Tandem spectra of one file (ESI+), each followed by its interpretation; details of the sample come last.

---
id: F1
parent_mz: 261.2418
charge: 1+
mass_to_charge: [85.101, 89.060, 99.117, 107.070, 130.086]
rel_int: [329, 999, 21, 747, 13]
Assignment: Likely 2-(2-undecoxyethoxy)ethanol, CCCCCCCCCCCOCCOCCO or a close isomer (C15H32O3, [M+H]+). Class: Organooxygen compounds. Elutes at 10.7 min.
Peaks:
107.070: C4H11O3+ (loss of C11H22)
85.101: C6H13+ (loss of C9H20O3)
Ranked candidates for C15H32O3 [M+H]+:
2-(2-undecoxyethoxy)ethanol, CCCCCCCCCCCOCCOCCO (72%)
something else (28%)

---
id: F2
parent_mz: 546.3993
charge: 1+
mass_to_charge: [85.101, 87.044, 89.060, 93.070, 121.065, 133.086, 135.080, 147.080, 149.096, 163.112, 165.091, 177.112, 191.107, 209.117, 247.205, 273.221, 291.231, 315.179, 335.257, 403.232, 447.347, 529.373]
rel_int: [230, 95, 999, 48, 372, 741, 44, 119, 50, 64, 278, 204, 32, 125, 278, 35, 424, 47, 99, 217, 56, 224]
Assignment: Tentatively CCCCCCCCCc1ccc(OCCOCCOCCOCCOCCOCCOCCO)cc1 or a related isomer (C29H52O8, [M+NH4]+). Class: Benzene and substituted derivatives. Elutes at 10.7 min.
Peaks:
529.373: C29H53O8+ (loss of NH3)
447.347: C28H47O4+ (loss of CH9NO4)
403.232: C20H35O8+ (loss of C9H21N)
315.179: C16H27O6+
291.231: C19H31O2+
247.205: C17H27O+
209.117: C12H17O3+
165.091: C10H13O2+
163.112: C11H15O+
149.096: C10H13O+
147.080: C10H11O+
135.080: C9H11O+
121.065: C8H9O+
93.070: C7H9+
87.044: C4H7O2+
85.101: C6H13+
Ranked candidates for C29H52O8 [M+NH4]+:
CCCCCCCCCc1ccc(OCCOCCOCCOCCOCCOCCOCCO)cc1 (22%)
CCCCCCC(C)(C)c1ccc(OCCOCCOCCOCCOCCOCCOCCO)cc1 (18%)
something else (60%)

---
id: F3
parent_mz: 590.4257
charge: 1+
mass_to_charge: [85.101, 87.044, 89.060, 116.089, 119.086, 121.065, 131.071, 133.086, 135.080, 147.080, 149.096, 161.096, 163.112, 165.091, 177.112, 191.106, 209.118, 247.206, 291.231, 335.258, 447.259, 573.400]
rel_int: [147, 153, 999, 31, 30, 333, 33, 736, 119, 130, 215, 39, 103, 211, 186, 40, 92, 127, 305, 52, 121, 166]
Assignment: Tentatively CCCCCCCCCc1ccc(OCCOCCOCCOCCOCCOCCOCCOCCO)cc1 or a related isomer (C31H56O9, [M+NH4]+). Class: Phenol ethers. Elutes at 10.7 min.
Peaks:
573.400: C31H57O9+ (loss of NH3)
447.259: C22H39O9+ (loss of C9H21N)
291.231: C19H31O2+
247.206: C17H27O+
209.118: C12H17O3+
165.091: C10H13O2+
163.112: C11H15O+
149.096: C10H13O+
147.080: C10H11O+
135.080: C9H11O+
121.065: C8H9O+
87.044: C4H7O2+
85.101: C6H13+
Ranked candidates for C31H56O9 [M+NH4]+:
CCCCCCCCCc1ccc(OCCOCCOCCOCCOCCOCCOCCOCCO)cc1 (30%)
CCCCCCC(C)(C)c1ccc(OCCOCCOCCOCCOCCOCCOCCOCCO)cc1 (20%)
something else (50%)

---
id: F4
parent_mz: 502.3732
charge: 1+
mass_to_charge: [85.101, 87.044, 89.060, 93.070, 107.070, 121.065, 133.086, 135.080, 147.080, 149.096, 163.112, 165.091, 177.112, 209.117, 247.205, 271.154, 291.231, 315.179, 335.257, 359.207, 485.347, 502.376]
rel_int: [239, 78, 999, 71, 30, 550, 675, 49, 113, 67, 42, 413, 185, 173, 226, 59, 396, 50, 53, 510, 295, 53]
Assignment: Tentatively CCCCCCCCCc1ccc(OCCOCCOCCOCCOCCOCCO)cc1 or a related isomer (C27H48O7, [M+NH4]+). Elutes at 10.7 min.
Peaks:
502.376: C27H52NO7+ precursor
485.347: C27H49O7+ (loss of NH3)
359.207: C18H31O7+ (loss of C9H21N)
315.179: C16H27O6+ (loss of C11H25NO)
271.154: C14H23O5+
247.205: C17H27O+
209.117: C12H17O3+
165.091: C10H13O2+
163.112: C11H15O+
149.096: C10H13O+
147.080: C10H11O+
135.080: C9H11O+
121.065: C8H9O+
93.070: C7H9+
87.044: C4H7O2+
85.101: C6H13+
Ranked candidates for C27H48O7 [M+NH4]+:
CCCCCCC(C)(C)c1ccc(OCCOCCOCCOCCOCCOCCO)cc1 (21%)
CCCCCCCCCc1ccc(OCCOCCOCCOCCOCCOCCO)cc1 (14%)
something else (65%)

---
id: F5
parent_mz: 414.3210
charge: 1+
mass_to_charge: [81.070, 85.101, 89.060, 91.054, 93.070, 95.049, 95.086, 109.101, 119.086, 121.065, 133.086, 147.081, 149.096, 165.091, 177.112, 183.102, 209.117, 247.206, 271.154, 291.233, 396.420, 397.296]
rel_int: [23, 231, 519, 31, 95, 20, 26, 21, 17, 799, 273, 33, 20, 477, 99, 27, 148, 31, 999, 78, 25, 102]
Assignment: Likely formula C23H40O5 ([M+NH4]+, ion C23H44NO5+). Elutes at 10.7 min.
Peaks:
271.154: C14H23O5+ (loss of C9H21N)
209.117: C12H17O3+
165.091: C10H13O2+
121.065: C8H9O+
93.070: C7H9+
85.101: C6H13+
Ranked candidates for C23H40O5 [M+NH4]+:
CCCCCCC(C)(C)c1ccc(OCCOCCOCCOCCO)cc1 (30%)
something else (70%)

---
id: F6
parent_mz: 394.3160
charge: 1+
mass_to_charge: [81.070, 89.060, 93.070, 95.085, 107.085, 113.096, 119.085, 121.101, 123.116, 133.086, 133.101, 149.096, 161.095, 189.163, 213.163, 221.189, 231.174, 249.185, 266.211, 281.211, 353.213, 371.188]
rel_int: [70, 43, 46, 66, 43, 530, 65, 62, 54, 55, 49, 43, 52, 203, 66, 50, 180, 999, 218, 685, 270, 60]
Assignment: Small ions: 123.116 C9H15+, 121.101 C9H13+, 119.085 C9H11+, 113.096 C7H13O+, 95.085 C7H11+, 81.070 C6H9+. Candidate ion formulas, none certain: C20H44NO6+, score 0.23. Elutes at 10.8 min.

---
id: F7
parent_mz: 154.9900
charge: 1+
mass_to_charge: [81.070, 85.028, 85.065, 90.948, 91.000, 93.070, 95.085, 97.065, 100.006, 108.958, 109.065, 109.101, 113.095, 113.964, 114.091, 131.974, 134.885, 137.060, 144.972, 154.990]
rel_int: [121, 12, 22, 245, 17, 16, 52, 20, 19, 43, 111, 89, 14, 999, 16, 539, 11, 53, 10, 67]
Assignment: Probably not a sample metabolite as such: iron adduct ion, FeC4H7N2O+. Elutes at 10.8 min.

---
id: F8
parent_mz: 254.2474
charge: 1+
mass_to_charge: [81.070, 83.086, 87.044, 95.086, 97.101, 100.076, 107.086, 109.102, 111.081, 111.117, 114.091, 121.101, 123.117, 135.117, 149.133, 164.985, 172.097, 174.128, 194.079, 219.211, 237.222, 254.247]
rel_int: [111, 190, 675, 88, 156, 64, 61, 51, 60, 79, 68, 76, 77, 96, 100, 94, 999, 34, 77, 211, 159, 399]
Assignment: Ion formula C16H32NO+; adduct and structure open. Some main peaks are unassigned, so the spectrum may be mixed. Elutes at 10.8 min.

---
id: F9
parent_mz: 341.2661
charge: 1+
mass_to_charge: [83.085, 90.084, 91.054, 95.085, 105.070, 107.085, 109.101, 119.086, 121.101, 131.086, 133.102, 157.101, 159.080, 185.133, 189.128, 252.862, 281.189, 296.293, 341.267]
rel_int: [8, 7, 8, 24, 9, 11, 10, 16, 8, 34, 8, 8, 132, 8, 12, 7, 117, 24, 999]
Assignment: Ion formula C18H38NaO4+; adduct and structure open. This ion alone may not settle the call. Elutes at 10.8 min.

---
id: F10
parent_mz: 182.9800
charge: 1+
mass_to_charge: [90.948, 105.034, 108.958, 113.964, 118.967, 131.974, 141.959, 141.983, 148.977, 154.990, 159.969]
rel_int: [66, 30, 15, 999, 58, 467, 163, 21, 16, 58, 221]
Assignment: Likely inorganic or metal-containing ion. Elutes at 10.8 min.

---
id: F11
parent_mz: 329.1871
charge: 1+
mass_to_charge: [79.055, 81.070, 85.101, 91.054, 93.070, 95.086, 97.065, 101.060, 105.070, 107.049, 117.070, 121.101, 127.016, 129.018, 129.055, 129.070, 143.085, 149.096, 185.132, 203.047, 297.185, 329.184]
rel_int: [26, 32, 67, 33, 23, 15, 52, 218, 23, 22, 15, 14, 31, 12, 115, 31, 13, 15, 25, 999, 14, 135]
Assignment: Likely formula C17H29O4P ([M+H]+, ion C17H30O4P+). A better scan would help confirm this. Elutes at 10.8 min.
Peaks:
329.184: C17H30O4P+ precursor
203.047: C8H12O4P+ (loss of C9H18)
97.065: C6H9O+
85.101: C6H13+

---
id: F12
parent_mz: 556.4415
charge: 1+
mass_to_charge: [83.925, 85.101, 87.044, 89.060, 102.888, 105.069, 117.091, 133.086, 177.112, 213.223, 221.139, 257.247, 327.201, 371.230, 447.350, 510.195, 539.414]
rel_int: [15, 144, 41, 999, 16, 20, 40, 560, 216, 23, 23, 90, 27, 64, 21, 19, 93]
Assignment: Tentatively Octaethylene glycol monododecyl ether, CCCCCCCCCCCCOCCOCCOCCOCCOCCOCCOCCOCCO or a related isomer (C28H58O9, [M+NH4]+). Class: Organooxygen compounds. Elutes at 10.9 min.
Peaks:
539.414: C28H59O9+ (loss of NH3)
257.247: C16H33O2+
177.112: C8H17O4+
117.091: C6H13O2+
89.060: C4H9O2+
87.044: C4H7O2+
85.101: C6H13+
Ranked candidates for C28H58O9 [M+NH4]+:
Octaethylene glycol monododecyl ether, CCCCCCCCCCCCOCCOCCOCCOCCOCCOCCOCCOCCO (58%)
something else (42%)

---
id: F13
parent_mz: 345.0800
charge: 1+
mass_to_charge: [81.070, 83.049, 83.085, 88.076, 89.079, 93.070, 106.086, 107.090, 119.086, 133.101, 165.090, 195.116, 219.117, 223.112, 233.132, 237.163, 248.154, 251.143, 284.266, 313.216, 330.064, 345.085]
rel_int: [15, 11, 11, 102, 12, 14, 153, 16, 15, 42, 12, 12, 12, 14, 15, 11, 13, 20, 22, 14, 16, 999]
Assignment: Small ions: 119.086 C9H11+, 106.086 C4H12NO2+, 93.070 C7H9+, 88.076 C4H10NO+, 83.085 C6H11+, 83.049 C5H7O+, 81.070 C6H9+. Elutes at 10.9 min.

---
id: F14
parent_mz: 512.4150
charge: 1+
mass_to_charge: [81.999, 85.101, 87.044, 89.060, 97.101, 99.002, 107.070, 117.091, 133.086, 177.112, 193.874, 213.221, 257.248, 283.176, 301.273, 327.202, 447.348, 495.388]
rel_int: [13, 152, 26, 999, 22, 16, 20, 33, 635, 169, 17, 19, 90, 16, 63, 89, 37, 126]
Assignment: Likely Dodecylheptaglycol, CCCCCCCCCCCCOCCOCCOCCOCCOCCOCCOCCO or a close isomer (C26H54O8, [M+NH4]+). Elutes at 10.9 min.
Peaks:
495.388: C26H55O8+ (loss of NH3)
327.202: C14H31O8+ (loss of C12H27N)
257.248: C16H33O2+
177.112: C8H17O4+
89.060: C4H9O2+
85.101: C6H13+
Ranked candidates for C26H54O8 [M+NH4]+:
Dodecylheptaglycol, CCCCCCCCCCCCOCCOCCOCCOCCOCCOCCOCCO (70%)
something else (30%)

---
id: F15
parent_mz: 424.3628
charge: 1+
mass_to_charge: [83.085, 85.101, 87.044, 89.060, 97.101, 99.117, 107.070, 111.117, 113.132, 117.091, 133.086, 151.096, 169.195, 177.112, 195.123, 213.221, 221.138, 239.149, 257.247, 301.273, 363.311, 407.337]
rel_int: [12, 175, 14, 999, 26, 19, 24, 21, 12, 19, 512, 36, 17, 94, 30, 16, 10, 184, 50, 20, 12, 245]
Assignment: Likely Laureth-5, CCCCCCCCCCCCOCCOCCOCCOCCOCCO or a close isomer (C22H46O6, [M+NH4]+). Class: Organooxygen compounds. Elutes at 10.9 min.
Peaks:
407.337: C22H47O6+ (loss of NH3)
239.149: C10H23O6+ (loss of C12H27N)
85.101: C6H13+
Ranked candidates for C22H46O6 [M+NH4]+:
Laureth-5, CCCCCCCCCCCCOCCOCCOCCOCCOCCO (82%)
something else (18%)

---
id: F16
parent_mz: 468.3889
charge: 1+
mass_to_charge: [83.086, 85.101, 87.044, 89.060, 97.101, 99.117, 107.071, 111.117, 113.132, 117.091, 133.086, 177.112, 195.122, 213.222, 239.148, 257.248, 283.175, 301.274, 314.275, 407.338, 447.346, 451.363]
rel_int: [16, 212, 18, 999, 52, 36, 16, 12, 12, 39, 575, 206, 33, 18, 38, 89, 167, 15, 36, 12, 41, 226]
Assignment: Likely formula C24H50O7 ([M+NH4]+, ion C24H54NO7+). Class: Organooxygen compounds. Elutes at 10.9 min.
Peaks:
451.363: C24H51O7+ (loss of NH3)
283.175: C12H27O7+ (loss of C12H27N)
257.248: C16H33O2+
97.101: C7H13+
85.101: C6H13+
Ranked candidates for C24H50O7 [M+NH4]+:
Hexaethylene glycol monododecyl ether, CCCCCCCCCCCCOCCOCCOCCOCCOCCOCCO (38%)
CCCCCCCCCCC(C)OCCOCCOCCOCCOCCOCCO (in silico) (5%)
something else (57%)

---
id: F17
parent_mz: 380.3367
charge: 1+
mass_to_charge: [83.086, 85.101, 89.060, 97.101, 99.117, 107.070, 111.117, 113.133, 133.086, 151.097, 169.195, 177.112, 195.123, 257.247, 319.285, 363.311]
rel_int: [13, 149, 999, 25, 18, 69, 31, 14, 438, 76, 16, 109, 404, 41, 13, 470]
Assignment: Likely 3,6,9,12-Tetraoxatetracosan-1-ol, CCCCCCCCCCCCOCCOCCOCCOCCO or a close isomer (C20H42O5, [M+NH4]+). Class: Organooxygen compounds. Elutes at 10.9 min.
Peaks:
363.311: C20H43O5+ (loss of NH3)
195.123: C8H19O5+ (loss of C12H27N)
151.097: C6H15O4+
107.070: C4H11O3+
85.101: C6H13+
Ranked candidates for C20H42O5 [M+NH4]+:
3,6,9,12-Tetraoxatetracosan-1-ol, CCCCCCCCCCCCOCCOCCOCCOCCO (83%)
2-[2-[2-[2-(3-methylundecoxy)ethoxy]ethoxy]ethoxy]ethanol, CCCCCCCCC(C)CCOCCOCCOCCOCCO (6%)
something else (11%)

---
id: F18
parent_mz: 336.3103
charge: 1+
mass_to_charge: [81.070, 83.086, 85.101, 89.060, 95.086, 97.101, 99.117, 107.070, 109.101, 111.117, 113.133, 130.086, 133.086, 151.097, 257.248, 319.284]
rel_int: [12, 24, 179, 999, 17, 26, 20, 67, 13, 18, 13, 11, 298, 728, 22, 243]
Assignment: Likely Triethylene Glycol Monododecyl Ether, CCCCCCCCCCCCOCCOCCOCCO or a close isomer (C18H38O4, [M+NH4]+). Elutes at 10.9 min.
Peaks:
319.284: C18H39O4+ (loss of NH3)
151.097: C6H15O4+ (loss of C12H27N)
107.070: C4H11O3+
85.101: C6H13+
Ranked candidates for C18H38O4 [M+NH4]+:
Triethylene Glycol Monododecyl Ether, CCCCCCCCCCCCOCCOCCOCCO (72%)
2-[2-[2-(10-methylundecoxy)ethoxy]ethoxy]ethanol, CC(C)CCCCCCCCCOCCOCCOCCO (6%)
2-[2-[2-(3-methylundecoxy)ethoxy]ethoxy]ethanol, CCCCCCCCC(C)CCOCCOCCOCCO (5%)
2-[2-[2-(9-methylundecoxy)ethoxy]ethoxy]ethanol, CCC(C)CCCCCCCCOCCOCCOCCO (4%)
2-[2-[2-(5-methylundecoxy)ethoxy]ethoxy]ethanol, CCCCCCC(C)CCCCOCCOCCOCCO (3%)
something else (10%)

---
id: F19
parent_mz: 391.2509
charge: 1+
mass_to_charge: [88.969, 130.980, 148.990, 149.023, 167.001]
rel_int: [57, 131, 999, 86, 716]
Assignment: Likely formula C20H38O5S ([M+H]+, ion C20H39O5S+). Elutes at 11.0 min.
Peaks:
167.001: C4H7O5S+
148.990: C4H5O4S+
130.980: C4H3O3S+
88.969: C2HO2S+
Ranked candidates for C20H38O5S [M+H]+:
CCCCC(CC)COC(=O)CS(=O)CC(=O)OCC(CC)CCCC (in silico) (13%)
bis(2-ethylhexyl) 2-hydroxysulfanylbutanedioate, CCCCC(CC)COC(=O)CC(SO)C(=O)OCC(CC)CCCC (4%)
something else (83%)

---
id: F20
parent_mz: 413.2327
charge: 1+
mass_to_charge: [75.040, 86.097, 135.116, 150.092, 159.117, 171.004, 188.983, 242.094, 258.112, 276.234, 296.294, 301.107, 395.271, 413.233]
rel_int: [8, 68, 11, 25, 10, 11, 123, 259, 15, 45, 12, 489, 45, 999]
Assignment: Small ions: 150.092 C9H12NO+, 86.097 C5H12N+. Elutes at 11.0 min.

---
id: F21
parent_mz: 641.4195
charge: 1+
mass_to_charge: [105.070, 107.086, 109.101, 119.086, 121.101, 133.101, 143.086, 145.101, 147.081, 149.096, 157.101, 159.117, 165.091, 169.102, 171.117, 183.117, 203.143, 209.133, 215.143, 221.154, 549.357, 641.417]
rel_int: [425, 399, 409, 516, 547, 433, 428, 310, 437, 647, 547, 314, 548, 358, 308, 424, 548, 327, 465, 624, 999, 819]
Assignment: Ion formula C42H57O5+; adduct and structure open. Class: Prenol lipids. Elutes at 11.0 min.
Peaks:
641.417: C42H57O5+ precursor
549.357: C35H49O5+ (loss of C7H8)
221.154: C14H21O2+
215.143: C15H19O+
209.133: C16H17+
203.143: C14H19O+
183.117: C14H15+
171.117: C13H15+
169.102: C13H13+
165.091: C10H13O2+
159.117: C12H15+
157.101: C12H13+
149.096: C10H13O+
147.081: C10H11O+
143.086: C11H11+
121.101: C9H13+
119.086: C9H11+
109.101: C8H13+
107.086: C8H11+
105.070: C8H9+
Ranked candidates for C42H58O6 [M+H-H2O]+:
Fucoxanthin, CC(=O)OC1CC(C)(C)C(=C=CC(C)=CC=CC(C)=CC=CC=C(C)C=CC=C(C)C(=O)CC23OC2(C)CC(O)CC3(C)C)C(C)(O)C1 (23%)
something else (77%)

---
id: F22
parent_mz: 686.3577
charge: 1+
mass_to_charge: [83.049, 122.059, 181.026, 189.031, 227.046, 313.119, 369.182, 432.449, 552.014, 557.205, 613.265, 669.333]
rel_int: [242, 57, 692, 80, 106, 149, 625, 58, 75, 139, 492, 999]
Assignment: Likely formula C34H54O9P2 ([M+NH4]+, ion C34H58NO9P2+). Elutes at 11.1 min.
Peaks:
669.333: C34H55O9P2+ (loss of NH3)
557.205: C26H39O9P2+ (loss of C8H19N)
369.182: C19H30O5P+
313.119: C15H22O5P+
227.046: C10H12O4P+
189.031: C7H10O4P+
181.026: C5H10O5P+
83.049: C5H7O+

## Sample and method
Source given for the study: environmental samples
Acquired on: Q Exactive
Method: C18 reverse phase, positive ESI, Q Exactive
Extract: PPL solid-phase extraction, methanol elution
Material: seawater dissolved organic matter
Data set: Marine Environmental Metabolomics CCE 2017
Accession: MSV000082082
